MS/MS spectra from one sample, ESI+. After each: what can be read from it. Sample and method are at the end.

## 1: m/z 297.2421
95.086  100 [C7H11+]
81.070  81 [C6H9+]
109.101  55 [C8H13+ (loss of C10H20O3)]
121.101  48 [C9H13+ (loss of C9H20O3)]
279.231  46 [C18H31O2+ (loss of H2O)]
135.117  43 [C10H15+ (loss of C8H18O3)]
107.086  40 [C8H11+ (loss of C10H22O3)]
83.086  40 [C6H11+]
93.070  38 [C7H9+]
97.102  34 [C7H13+]
123.117  30 [C9H15+ (loss of C9H18O3)]
85.102  26 [C6H13+]
251.201  26 [C16H27O2+ (loss of C2H6O)]
133.101  25 [C10H13+ (loss of C8H20O3)]
149.132  24 [C11H17+ (loss of C7H16O3)]
111.081  22 [C7H11O+ (loss of C11H22O2)]
99.081  21 [C6H11O+ (loss of C12H22O2)]
147.117  21 [C11H15+ (loss of C7H18O3)]
97.065  20 [C6H9O+]
125.096  19
119.086  18 [C9H11+ (loss of C9H22O3)]
261.225  18
79.056  17
219.210  17 [C16H27+ (loss of C2H6O3)]
85.065  16 [C5H9O+]
137.133  16 [C10H17+ (loss of C8H16O3)]
111.117  16 [C8H15+ (loss of C10H18O3)]
105.070  15 [C8H9+ (loss of C10H24O3)]
Call: Ion formula C18H33O3+; adduct and structure open. This scan alone may not settle the call. It comes off at 5.2 min.

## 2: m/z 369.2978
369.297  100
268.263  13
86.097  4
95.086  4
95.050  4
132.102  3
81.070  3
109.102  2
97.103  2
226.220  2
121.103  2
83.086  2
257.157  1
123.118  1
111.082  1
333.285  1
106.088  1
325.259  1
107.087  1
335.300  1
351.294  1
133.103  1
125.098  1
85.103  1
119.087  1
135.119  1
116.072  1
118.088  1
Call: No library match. Formula: undetermined. Low-mass fragments fit 132.102 C6H14NO2+, 109.102 C8H13+, 95.086 C7H11+, 95.050 C6H7O+, 86.097 C5H12N+, 81.070 C6H9+. Commonly read as 86.097 (leucine or isoleucine immonium), though other structures fit. It comes off at 5.8 min.

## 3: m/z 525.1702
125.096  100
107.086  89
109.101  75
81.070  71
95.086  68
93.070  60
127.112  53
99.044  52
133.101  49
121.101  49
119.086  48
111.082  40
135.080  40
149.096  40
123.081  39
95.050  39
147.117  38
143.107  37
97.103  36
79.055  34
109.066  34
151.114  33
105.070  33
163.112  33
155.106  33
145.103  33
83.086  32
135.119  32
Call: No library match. Candidate ion formulas, none certain: C35H25O5+ 0.39. Low-mass fragments fit 163.112 C11H15O+, 155.106 C9H15O2+, 149.096 C10H13O+, 147.117 C11H15+, 143.107 C8H15O2+, 133.101 C10H13+, 127.112 C8H15O+, 121.101 C9H13+, 119.086 C9H11+, 109.101 C8H13+, 107.086 C8H11+, 105.070 C8H9+, 99.044 C5H7O2+, 95.086 C7H11+, 95.050 C6H7O+, 93.070 C7H9+, 83.086 C6H11+, 81.070 C6H9+, 79.055 C6H7+. It comes off at 5.1 min.

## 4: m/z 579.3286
262.995  100 [C8H8O8P+]
180.990  84 [C4H6O6P+]
235.000  56 [C7H8O7P+]
244.984  22 [C8H6O7P+]
319.057  20
152.995  16 [C3H6O5P+]
162.979  16 [C4H4O5P+]
219.005  15 [C7H8O6P+]
237.052  14 [C8H14O6P+]
449.193  12 [C20H34O9P+ (loss of C8H18O)]
216.989  11 [C7H6O6P+]
263.998  10
375.120  10
145.005  7 [C5H6O3P+]
393.130  7 [C16H26O9P+ (loss of C12H26O)]
293.114  6 [C12H22O6P+]
191.010  6 [C6H8O5P+]
207.005  5 [C6H8O6P+]
236.003  5
188.995  4 [C6H6O5P+]
Call: Ion C28H52O10P+, likely [M+H]+ of C28H51O10P; structure open. It comes off at 5.7 min.
Candidates for C28H51O10P [M+H]+, with the chance of each: CCCCOC(=O)CC(C(=O)OCCCC)P(=O)(OCCCC)C(CC(=O)OCCCC)C(=O)OCCCC (in silico): 0.18 | something else: 0.82

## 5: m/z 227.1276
227.127  100 [precursor]
151.039  61
125.096  59
109.101  50 [C8H13+ (loss of C4H6O4)]
97.102  40 [C7H13+ (loss of C5H6O4)]
189.112  31 [C9H17O4+ (loss of C3H2)]
105.034  30 [C7H5O+ (loss of C5H14O3)]
107.086  25 [C8H11+ (loss of C4H8O4)]
209.153  19
95.086  19 [C7H11+ (loss of C5H8O4)]
81.070  18 [C6H9+ (loss of C6H10O4)]
123.081  17
93.070  17 [C7H9+ (loss of C5H10O4)]
151.112  16 [C10H15O+ (loss of C2H4O3)]
83.086  15 [C6H11+ (loss of C6H8O4)]
135.117  13 [C10H15+ (loss of C2H4O4)]
121.101  13 [C9H13+ (loss of C3H6O4)]
79.055  12 [C6H7+ (loss of C6H12O4)]
133.101  10 [C10H13+ (loss of C2H6O4)]
99.081  10 [C6H11O+ (loss of C6H8O3)]
127.112  10 [C8H15O+ (loss of C4H4O3)]
99.044  10 [C5H7O2+ (loss of C7H12O2)]
173.135  9
191.143  9
149.132  9 [C11H17+ (loss of CH2O4)]
135.081  8
111.082  8
85.065  8 [C5H9O+ (loss of C7H10O3)]
Call: Ion formula C12H19O4+; adduct and structure open. It comes off at 5.0 min.

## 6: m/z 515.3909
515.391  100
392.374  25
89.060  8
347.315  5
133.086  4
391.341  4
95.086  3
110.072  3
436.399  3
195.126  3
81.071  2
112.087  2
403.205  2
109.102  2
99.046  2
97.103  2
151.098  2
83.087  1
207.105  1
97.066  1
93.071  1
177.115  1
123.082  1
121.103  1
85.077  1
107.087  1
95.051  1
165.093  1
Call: Ion formula C27H56NaO7+; adduct and structure open. Another ion of the same compound would help confirm this. It comes off at 5.9 min.

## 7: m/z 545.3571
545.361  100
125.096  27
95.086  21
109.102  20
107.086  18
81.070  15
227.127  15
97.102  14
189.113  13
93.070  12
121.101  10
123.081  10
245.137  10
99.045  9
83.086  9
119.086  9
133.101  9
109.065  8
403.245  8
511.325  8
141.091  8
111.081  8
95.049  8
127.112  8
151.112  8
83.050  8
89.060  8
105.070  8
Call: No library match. Formula: undetermined. Low-mass fragments fit 151.112 C10H15O+, 141.091 C8H13O2+, 133.101 C10H13+, 127.112 C8H15O+, 121.101 C9H13+, 119.086 C9H11+, 111.081 C7H11O+, 109.102 C8H13+, 109.065 C7H9O+, 107.086 C8H11+, 105.070 C8H9+, 99.045 C5H7O2+, 97.102 C7H13+, 95.086 C7H11+, 95.049 C6H7O+, 93.070 C7H9+, 89.060 C4H9O2+, 83.086 C6H11+, 83.050 C5H7O+, 81.070 C6H9+. Commonly read as 89.060 (polyethylene glycol unit), though other structures fit. It comes off at 5.1 min.

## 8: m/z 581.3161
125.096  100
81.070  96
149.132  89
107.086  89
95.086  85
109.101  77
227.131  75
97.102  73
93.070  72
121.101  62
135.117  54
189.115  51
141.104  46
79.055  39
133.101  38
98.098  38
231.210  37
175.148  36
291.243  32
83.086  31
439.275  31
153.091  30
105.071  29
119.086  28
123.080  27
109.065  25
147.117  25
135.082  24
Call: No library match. Candidate ion formulas, none certain: C40H41N2O2+ 0.09. Low-mass fragments fit 149.132 C11H17+, 147.117 C11H15+, 135.117 C10H15+, 133.101 C10H13+, 121.101 C9H13+, 119.086 C9H11+, 109.101 C8H13+, 109.065 C7H9O+, 107.086 C8H11+, 97.102 C7H13+, 95.086 C7H11+, 93.070 C7H9+, 83.086 C6H11+, 81.070 C6H9+, 79.055 C6H7+. It comes off at 5.0 min.

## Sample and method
Organism: Homo sapiens
Instrument: Q Exactive
Preparation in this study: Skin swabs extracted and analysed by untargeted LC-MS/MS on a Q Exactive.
Material: skin swab
Title: MS Person Group 2
Keywords: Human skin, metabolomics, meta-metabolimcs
